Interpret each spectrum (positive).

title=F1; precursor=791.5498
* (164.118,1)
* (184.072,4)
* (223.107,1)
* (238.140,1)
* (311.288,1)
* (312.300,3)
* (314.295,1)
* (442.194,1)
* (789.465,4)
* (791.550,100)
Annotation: Formula: undetermined. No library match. tR 8.2 min.

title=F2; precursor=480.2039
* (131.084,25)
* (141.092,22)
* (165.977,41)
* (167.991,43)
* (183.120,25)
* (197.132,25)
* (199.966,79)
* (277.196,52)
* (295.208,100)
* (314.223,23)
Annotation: Small ions: 141.092 C8H13O2+. Formula: undetermined. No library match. tR 8.4 min.

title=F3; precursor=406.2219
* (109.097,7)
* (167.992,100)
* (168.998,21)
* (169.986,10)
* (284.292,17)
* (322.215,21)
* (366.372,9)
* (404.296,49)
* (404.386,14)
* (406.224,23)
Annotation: Formula: undetermined. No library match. tR 9.0 min.

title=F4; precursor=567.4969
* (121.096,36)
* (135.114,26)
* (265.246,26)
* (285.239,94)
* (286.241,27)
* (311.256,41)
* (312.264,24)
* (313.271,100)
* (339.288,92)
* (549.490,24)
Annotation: Ion formula C35H67O5+; adduct and structure open. Some main peaks are unassigned, so the spectrum may be mixed. tR 9.1 min.

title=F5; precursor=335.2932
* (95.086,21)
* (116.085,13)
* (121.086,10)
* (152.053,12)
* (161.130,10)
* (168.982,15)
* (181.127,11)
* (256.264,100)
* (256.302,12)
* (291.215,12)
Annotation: Small ions: 121.086 C5H13O3+, 95.086 C7H11+. Formula: undetermined. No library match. tR 9.3 min.

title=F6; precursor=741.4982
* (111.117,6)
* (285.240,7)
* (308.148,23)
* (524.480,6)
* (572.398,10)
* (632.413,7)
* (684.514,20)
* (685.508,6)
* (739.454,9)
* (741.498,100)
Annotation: Small ions: 111.117 C8H15+. Formula: undetermined. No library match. tR 9.4 min.

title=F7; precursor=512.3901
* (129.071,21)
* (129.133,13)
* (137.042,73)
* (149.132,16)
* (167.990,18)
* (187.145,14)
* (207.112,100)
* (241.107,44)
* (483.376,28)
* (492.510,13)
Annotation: Small ions: 129.071 C10H9+. Formula: undetermined. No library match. tR 9.6 min.

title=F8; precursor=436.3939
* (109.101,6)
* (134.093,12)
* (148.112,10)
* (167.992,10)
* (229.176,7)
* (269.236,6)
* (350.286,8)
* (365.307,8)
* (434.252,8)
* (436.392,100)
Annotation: Small ions: 148.112 C10H14N+, 109.101 C8H13+. Formula: undetermined. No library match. tR 9.8 min.

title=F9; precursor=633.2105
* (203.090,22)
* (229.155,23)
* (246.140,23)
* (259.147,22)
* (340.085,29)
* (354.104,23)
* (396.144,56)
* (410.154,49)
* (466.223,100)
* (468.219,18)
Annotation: Candidate ion formulas, none certain: C24H38N2NaO16+, score 0.22. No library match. tR 10.0 min.

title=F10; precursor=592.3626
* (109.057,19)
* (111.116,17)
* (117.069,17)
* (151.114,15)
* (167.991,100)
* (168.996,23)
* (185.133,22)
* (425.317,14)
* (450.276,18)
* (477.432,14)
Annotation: Small ions: 111.116 C8H15+. Formula: undetermined. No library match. tR 10.1 min.

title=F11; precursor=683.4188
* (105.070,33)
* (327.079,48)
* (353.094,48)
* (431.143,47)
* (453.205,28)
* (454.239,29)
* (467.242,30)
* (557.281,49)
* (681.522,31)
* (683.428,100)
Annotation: Small ions: 105.070 C8H9+. Formula: undetermined. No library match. tR 10.1 min.

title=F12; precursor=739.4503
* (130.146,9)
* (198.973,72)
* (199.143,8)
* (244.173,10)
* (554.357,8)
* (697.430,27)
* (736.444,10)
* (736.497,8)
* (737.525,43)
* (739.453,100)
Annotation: Formula: undetermined. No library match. tR 10.3 min.

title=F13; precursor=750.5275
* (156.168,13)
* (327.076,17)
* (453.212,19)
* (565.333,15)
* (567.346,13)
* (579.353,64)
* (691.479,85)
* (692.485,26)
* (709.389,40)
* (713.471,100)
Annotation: Candidate ion formulas, none certain: C39H77NO10P+, score 0.13. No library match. tR 11.6 min.

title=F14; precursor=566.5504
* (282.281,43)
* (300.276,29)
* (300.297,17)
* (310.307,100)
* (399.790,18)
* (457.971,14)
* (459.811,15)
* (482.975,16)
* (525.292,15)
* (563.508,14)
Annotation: Ion formula probably C36H72NO3+. Some main peaks are unassigned, so the spectrum may be mixed. tR 12.0 min.

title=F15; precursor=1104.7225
* (361.006,21)
* (370.956,13)
* (400.994,17)
* (549.479,14)
* (551.500,35)
* (585.207,13)
* (680.634,13)
* (682.634,100) <C42H84NO5+>
* (683.630,78)
* (684.626,27)
Annotation: [M+H]+ of C54H106NO19P; a weak lead is MIPC-D (C24), CCCCCCCCCCCCCCCCCCCCCC(O)C(O)C(=O)NC(COP(=O)(O)OC1C(O)C(O)C(O)C(O)C1OC1OC(CO)C(O)C(O)C1O)C(O)C(O)CCCCCCCCCCCCCC or something close to it. This scan alone may not settle the call. tR 12.3 min.
Ranked candidates for C54H106NO19P [M+H]+: 0.15 MIPC-D (C24), CCCCCCCCCCCCCCCCCCCCCC(O)C(O)C(=O)NC(COP(=O)(O)OC1C(O)C(O)C(O)C(O)C1OC1OC(CO)C(O)C(O)C1O)C(O)C(O)CCCCCCCCCCCCCC | 0.85 something else

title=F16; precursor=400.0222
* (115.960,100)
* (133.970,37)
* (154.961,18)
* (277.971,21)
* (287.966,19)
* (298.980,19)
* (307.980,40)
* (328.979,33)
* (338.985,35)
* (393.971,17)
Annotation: Formula: undetermined. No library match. tR 13.0 min.

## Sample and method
Sample origin: Trachymyrmex septentrionalis fungus garden (with Leucoagaricus fungus)
Instrument: maXis
Run details: extract: dichloromethane-methanol 2:1; setting: North Carolina (colony collection site); method: UPLC C18 reversed phase, maXis Q-TOF, ESI positive; material: fungus garden; health: healthy; latitude and longitude as deposited: 34.92 N, 79.35 W
Data set: Fungus-growing T. septentrionalis Gardens Extracts LC-MS/MS
Keywords: Trachymyrmex septentrionalis
Repository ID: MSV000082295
